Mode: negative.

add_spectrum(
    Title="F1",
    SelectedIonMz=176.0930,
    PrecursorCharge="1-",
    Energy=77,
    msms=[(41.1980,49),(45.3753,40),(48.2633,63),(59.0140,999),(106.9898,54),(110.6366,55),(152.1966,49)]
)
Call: The ion is C7H14NO4-. Elutes at 356 s.

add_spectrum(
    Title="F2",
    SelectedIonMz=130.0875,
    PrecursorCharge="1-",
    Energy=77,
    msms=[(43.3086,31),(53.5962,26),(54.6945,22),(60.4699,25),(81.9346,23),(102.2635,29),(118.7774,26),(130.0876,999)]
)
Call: The ion is C6H12NO2-. A better scan would help confirm this. Elutes at 357 s.

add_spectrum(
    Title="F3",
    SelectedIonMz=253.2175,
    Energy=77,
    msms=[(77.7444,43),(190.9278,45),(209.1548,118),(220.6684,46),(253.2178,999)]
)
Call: The ion is C16H29O2-. A better scan would help confirm this. Elutes at 356 s.

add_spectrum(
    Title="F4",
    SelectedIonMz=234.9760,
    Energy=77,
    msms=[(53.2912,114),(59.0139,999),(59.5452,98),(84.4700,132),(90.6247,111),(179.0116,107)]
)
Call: Likely inorganic or metal-containing ion. A better scan would help confirm this. Elutes at 357 s.

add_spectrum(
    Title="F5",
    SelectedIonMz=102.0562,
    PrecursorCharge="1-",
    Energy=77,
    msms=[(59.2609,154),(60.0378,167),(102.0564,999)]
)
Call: The ion is C4H8NO2-. A better scan would help confirm this. Elutes at 356 s.

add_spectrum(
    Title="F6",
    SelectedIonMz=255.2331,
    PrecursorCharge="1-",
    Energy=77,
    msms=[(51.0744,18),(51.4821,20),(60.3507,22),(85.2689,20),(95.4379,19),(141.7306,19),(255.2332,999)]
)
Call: The ion is C16H31O2-. A better scan would help confirm this. Elutes at 356 s.

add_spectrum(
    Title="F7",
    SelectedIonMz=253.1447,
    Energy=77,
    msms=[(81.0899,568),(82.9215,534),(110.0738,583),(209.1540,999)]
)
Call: Mass differences fit CO2 to 209.1540. Ion C14H21O4-, likely [M-H]- of C14H22O4; structure open. The spectrum may be mixed. Elutes at 356 s.
Structure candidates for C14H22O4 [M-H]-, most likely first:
  36% C=C1C(=O)OC(CCCCCCCC)C1C(=O)O
  4% 4-methyl-2-octyl-5-oxo-2H-furan-3-carboxylic acid, CCCCCCCCC1OC(=O)C(C)=C1C(=O)O
  60% other

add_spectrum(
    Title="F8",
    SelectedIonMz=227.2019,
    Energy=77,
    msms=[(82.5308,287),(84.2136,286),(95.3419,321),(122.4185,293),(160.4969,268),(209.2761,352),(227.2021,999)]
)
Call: The ion is C14H27O2-. A better scan would help confirm this. Some main peaks are unassigned, so the spectrum may be mixed. Elutes at 356 s.

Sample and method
Organism: Escherichia coli
MS platform: Thermo Orbitrap Exploris 240
Treatment: untreated growth control
Material: bacterial cell pellet
Time: 2 h
Strain: clinical isolate
This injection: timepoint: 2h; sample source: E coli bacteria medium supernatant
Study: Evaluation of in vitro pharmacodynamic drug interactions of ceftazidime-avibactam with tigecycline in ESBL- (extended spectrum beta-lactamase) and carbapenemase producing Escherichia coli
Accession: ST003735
